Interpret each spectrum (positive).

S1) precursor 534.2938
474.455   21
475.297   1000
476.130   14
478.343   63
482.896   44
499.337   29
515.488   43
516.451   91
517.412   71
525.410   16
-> Composition C24H50KNO7P+; not identified further. This scan alone may not settle the call. Eluted at 461 s.

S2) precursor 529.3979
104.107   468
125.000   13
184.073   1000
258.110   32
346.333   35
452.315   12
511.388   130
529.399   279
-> Neutral losses: H2O to 511.388. Ranked ion formulas (unconfirmed): C32H53N2O4+ 0.84. If right, neutral C32H52N2O4, [M+H]+. Assuming C32H53N2O4+: main product ions: 511.388 C32H51N2O3+, 104.107 C5H14NO+. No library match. Eluted at 462 s.

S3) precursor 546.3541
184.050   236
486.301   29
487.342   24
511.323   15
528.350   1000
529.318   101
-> Composition C28H53NO7P+; not identified further. This scan alone may not settle the call. Eluted at 446 s.

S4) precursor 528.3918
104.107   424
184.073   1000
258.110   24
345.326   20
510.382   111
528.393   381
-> Neutral losses: H2O to 510.382. Small ions: 104.107 C5H14NO+. Often a marker: 104.107 (choline); isomers are possible. Ranked ion formulas (unconfirmed): C28H55N3O4P+ 0.08. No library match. Eluted at 465 s.

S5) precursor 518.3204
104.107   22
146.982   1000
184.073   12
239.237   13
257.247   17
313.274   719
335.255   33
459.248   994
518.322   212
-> A weak lead: LPC 16:0, C24H50NO7P, [M+Na]+. Eluted at 436 s.
Peak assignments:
  518.322: precursor
  459.248: C21H41NaO7P+ (C3H9N lost)
  313.274: C19H37O3+
  146.982: C2H5NaO4P+

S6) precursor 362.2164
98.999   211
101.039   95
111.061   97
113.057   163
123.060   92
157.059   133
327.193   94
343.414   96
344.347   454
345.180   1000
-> Composition C17H32NO7+; not identified further. This scan alone may not settle the call. Eluted at 425 s.

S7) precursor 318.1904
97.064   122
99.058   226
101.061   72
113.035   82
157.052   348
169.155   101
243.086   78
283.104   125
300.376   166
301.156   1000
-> Composition C15H28NO6+; not identified further. This scan alone may not settle the call. Some main peaks are unassigned, so the spectrum may be mixed. Eluted at 426 s.

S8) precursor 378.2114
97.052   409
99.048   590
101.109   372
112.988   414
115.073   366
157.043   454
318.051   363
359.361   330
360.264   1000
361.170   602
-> Tentative composition C17H32NO8+. This scan alone may not settle the call. Eluted at 428 s.

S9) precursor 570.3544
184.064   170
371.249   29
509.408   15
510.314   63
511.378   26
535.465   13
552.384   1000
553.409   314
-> Composition C30H53NO7P+; not identified further. This scan alone may not settle the call. Some main peaks are unassigned, so the spectrum may be mixed. Eluted at 441 s.

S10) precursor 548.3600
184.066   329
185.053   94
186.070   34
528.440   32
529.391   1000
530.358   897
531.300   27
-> Tentative composition C28H53NO7P+. What was isolated is the M+2 isotope of that ion. Eluted at 440 s.

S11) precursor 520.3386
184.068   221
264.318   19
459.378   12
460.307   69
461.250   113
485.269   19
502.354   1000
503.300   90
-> Tentative composition C26H51NO7P+. This scan alone may not settle the call. Some main peaks are unassigned, so the spectrum may be mixed. Eluted at 433 s.

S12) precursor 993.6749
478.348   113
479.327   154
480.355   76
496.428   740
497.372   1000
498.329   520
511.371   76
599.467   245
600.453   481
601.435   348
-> Tentative composition C48H101N2O14P2+. What was isolated is the M+2 isotope of that ion. Eluted at 455 s.

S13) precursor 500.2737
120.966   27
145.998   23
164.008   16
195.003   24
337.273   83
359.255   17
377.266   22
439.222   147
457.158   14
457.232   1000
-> A weak lead: LPE 18:2, C23H44NO7P, [M+Na]+. Eluted at 428 s.
Peak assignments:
  457.232: C21H39NaO7P+ (C2H5N lost)
  439.222: C21H37NaO6P+ (C2H7NO lost)
  337.273: C21H37O3+ (C2H7NNaO4P lost)

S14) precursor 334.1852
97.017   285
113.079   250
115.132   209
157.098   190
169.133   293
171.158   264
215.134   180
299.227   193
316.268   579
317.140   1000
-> Composition C15H28NO7+; not identified further. This scan alone may not settle the call. Eluted at 444 s.

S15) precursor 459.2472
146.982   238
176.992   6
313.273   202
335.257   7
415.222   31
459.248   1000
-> [M+Na]+ of C21H41O7P; a weak lead is C=COP(=O)(O)OCC(O)COC(=O)CCCCCCCCCCCCCCC or something close to it. Class: Glycerophospholipids. Eluted at 454 s.
Possible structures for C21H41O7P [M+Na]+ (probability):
  C=COP(=O)(O)OCC(O)COC(=O)CCCCCCCCCCCCCCC, p=25%
  CCCCCCCCCCCCCCCC(=O)OCC(O)COP1(=O)OCCO1 (in silico), p=10%
  not listed, p=65%
Peak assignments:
  459.248: precursor
  415.222: C19H37NaO6P+ (C2H4O lost)
  313.273: C19H37O3+ (C2H4NaO4P lost)
  146.982: C2H5NaO4P+

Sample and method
MS platform: LTQ Velos ETD
Run type: pooled QC
Method: LC-MS/MS lipidomics positive mode
Study: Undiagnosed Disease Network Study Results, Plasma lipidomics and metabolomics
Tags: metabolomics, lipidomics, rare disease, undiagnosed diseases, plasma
